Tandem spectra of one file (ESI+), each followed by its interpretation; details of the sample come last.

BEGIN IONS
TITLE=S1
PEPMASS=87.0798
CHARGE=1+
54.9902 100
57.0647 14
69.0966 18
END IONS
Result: Composition C5H11O+; not identified further. This scan alone may not settle the call. Some main peaks are unassigned, so the spectrum may be mixed. Observed at 795 s.

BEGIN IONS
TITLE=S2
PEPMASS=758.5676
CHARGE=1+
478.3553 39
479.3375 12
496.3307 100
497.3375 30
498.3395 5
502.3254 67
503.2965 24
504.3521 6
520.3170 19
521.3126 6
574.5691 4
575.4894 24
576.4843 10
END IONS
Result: Ion formula probably C42H81NO8P+. This scan alone may not settle the call. Confidence 0.59. Observed at 795 s.
Fragment ions: 478.3553 = C28H48NO5+; 497.3375 = C28H50O5P+; 502.3254 = C26H49NO6P+

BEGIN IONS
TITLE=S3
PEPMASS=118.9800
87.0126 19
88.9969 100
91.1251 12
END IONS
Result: Reads as inorganic or metal-containing ion. This scan alone may not settle the call. Confidence 0.78. Observed at 795 s.

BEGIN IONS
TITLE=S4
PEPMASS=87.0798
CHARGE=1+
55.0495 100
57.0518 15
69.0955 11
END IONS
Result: Ion formula probably C5H11O+. This scan alone may not settle the call. Some main peaks are unassigned, so the spectrum may be mixed. Observed at 796 s.

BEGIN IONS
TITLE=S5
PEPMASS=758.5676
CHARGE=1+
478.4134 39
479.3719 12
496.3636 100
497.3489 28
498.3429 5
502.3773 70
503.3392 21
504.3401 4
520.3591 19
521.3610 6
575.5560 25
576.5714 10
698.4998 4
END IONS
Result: Ion formula probably C42H81NO8P+. This scan alone may not settle the call. Observed at 796 s.

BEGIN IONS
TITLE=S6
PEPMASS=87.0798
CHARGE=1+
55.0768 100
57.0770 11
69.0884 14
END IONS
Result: Composition C5H11O+; not identified further. This scan alone may not settle the call. Some main peaks are unassigned, so the spectrum may be mixed. Observed at 797 s.

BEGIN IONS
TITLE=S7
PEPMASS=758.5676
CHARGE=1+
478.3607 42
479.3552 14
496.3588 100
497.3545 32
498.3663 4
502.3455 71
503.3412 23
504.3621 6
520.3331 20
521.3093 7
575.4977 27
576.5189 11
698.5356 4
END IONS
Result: Ion formula probably C42H81NO8P+. This scan alone may not settle the call. Confidence 0.59. Observed at 797 s.
Fragment ions: 502.3455 = C23H53NO8P+

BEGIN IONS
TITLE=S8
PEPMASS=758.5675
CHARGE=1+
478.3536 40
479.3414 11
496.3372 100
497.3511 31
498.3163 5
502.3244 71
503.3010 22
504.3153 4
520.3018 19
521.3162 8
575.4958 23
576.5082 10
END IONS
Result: Ion formula probably C42H81NO8P+. This scan alone may not settle the call. Confidence 0.57. Observed at 798 s.
Fragment ions: 478.3536 = C28H48NO5+; 496.3372 = C24H51NO7P+; 498.3163 = C23H49NO8P+; 502.3244 = C26H49NO6P+; 520.3018 = C25H47NO8P+

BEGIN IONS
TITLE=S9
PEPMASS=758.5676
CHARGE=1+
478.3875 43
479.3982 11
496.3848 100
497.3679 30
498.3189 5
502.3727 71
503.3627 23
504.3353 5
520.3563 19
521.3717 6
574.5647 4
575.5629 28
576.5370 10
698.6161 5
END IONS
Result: Ion formula probably C42H81NO8P+. Observed at 799 s.

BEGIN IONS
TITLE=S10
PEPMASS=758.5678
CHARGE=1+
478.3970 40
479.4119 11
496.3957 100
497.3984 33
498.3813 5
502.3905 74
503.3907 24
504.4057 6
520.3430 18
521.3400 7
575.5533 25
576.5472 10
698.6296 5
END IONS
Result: A weak lead: PC 34:2, C42H80NO8P, [M+H]+. This scan alone may not settle the call. Confidence 0.55. Observed at 800 s.
Fragment ions: 479.4119 = C30H55O4+; 504.4057 = C31H54NO4+; 520.3430 = C26H51NO7P+; 575.5533 = C35H76O3P+

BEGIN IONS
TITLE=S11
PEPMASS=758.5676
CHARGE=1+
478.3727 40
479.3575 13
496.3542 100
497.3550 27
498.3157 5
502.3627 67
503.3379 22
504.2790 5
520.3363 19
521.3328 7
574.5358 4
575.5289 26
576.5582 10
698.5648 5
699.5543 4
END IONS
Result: Ion formula probably C42H81NO8P+. This scan alone may not settle the call. Confidence 0.71. Observed at 801 s.
Fragment ions: 496.3542 = C28H51NO4P+; 498.3157 = C23H49NO8P+; 502.3627 = C27H53NO5P+; 520.3363 = C26H51NO7P+

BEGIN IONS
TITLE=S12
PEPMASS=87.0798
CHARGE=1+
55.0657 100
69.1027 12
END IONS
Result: Composition C5H11O+; not identified further. This scan alone may not settle the call. Some main peaks are unassigned, so the spectrum may be mixed. Observed at 801 s.

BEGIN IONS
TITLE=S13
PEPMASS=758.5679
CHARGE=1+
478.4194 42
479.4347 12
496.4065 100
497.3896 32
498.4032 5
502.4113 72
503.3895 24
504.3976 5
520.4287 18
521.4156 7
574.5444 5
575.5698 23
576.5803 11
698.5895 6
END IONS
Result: Ion formula probably C42H81NO8P+. This scan alone may not settle the call. Confidence 0.75. Observed at 802 s.
Fragment ions: 498.4032 = C29H57NO3P+

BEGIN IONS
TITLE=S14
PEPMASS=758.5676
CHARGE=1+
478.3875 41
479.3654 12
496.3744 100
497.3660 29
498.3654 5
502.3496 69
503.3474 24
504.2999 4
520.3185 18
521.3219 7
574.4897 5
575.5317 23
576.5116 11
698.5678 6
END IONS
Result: Ion formula probably C42H81NO8P+. This scan alone may not settle the call. Confidence 0.73. Observed at 803 s.
Fragment ions: 478.3875 = C29H52NO4+; 479.3654 = C29H52O3P+; 496.3744 = C25H55NO6P+; 502.3496 = C23H53NO8P+; 503.3474 = C27H52O6P+

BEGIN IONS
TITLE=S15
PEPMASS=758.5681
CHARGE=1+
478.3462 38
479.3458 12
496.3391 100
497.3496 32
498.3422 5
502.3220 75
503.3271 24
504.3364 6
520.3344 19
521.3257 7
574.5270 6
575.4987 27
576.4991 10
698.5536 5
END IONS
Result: Ion formula probably C42H81NO8P+. This scan alone may not settle the call. Observed at 804 s.

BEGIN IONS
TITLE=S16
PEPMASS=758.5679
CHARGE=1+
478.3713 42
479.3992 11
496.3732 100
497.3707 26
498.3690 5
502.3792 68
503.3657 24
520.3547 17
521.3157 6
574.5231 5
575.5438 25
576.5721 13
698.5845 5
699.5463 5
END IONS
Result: A weak lead: PC 34:2, C42H80NO8P, [M+H]+. This scan alone may not settle the call. Confidence 0.56. Observed at 805 s.
Fragment ions: 496.3732 = C25H55NO6P+; 498.3690 = C28H53NO4P+; 575.5438 = C38H71O3+; 576.5721 = C38H74NO2+

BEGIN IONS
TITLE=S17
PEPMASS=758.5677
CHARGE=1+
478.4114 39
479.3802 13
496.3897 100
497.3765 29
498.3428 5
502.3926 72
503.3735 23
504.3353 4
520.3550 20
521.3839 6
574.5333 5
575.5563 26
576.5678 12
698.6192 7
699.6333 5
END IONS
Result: A weak lead: PC 34:2, C42H80NO8P, [M+H]+. This scan alone may not settle the call. Confidence 0.55. Observed at 806 s.
Fragment ions: 496.3897 = C29H55NO3P+; 497.3765 = C29H54O4P+; 575.5563 = C35H76O3P+

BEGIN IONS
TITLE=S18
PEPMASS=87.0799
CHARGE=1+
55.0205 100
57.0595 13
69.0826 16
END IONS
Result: Ion formula probably C5H11O+. Some main peaks are unassigned, so the spectrum may be mixed. Observed at 806 s.

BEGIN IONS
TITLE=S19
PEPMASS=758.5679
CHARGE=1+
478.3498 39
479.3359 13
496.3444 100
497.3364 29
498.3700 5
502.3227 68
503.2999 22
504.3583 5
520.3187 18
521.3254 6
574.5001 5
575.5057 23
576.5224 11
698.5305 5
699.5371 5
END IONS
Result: Ion formula probably C42H81NO8P+. This scan alone may not settle the call. Confidence 0.69. Observed at 807 s.
Fragment ions: 496.3444 = C24H51NO7P+; 497.3364 = C28H50O5P+; 498.3700 = C28H53NO4P+; 521.3254 = C26H50O8P+; 575.5057 = C37H67O4+; 699.5371 = C40H76O7P+ (loss of C2H5NO)

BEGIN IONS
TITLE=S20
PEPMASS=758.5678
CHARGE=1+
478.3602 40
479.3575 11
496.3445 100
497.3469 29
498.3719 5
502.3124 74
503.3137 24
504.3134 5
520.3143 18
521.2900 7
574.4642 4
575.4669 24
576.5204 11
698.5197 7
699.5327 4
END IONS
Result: Ion formula probably C42H81NO8P+. This scan alone may not settle the call. Confidence 0.70. Observed at 808 s.
Fragment ions: 496.3445 = C24H51NO7P+; 498.3719 = C28H53NO4P+; 504.3134 = C25H47NO7P+; 575.4669 = C36H63O5+; 699.5327 = C40H76O7P+ (loss of C2H5NO)

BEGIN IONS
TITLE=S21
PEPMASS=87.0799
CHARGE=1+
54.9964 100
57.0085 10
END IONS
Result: Ion formula probably C5H11O+. This scan alone may not settle the call. Some main peaks are unassigned, so the spectrum may be mixed. Observed at 808 s.

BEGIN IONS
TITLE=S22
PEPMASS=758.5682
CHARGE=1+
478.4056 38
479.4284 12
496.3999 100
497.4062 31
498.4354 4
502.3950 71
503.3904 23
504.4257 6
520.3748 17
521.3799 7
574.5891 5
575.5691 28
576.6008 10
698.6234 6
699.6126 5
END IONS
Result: Ion formula probably C42H81NO8P+. This scan alone may not settle the call. Confidence 0.69. Observed at 808 s.
Fragment ions: 496.3999 = C29H54NO5+; 520.3748 = C27H55NO6P+; 574.5891 = C39H76NO+

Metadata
Organism: Homo sapiens
MS platform: LTQ Orbitrap Velos (Thermo Scientific)
Study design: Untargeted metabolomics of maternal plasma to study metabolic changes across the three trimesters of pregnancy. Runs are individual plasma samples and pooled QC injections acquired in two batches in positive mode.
Material: maternal plasma
Data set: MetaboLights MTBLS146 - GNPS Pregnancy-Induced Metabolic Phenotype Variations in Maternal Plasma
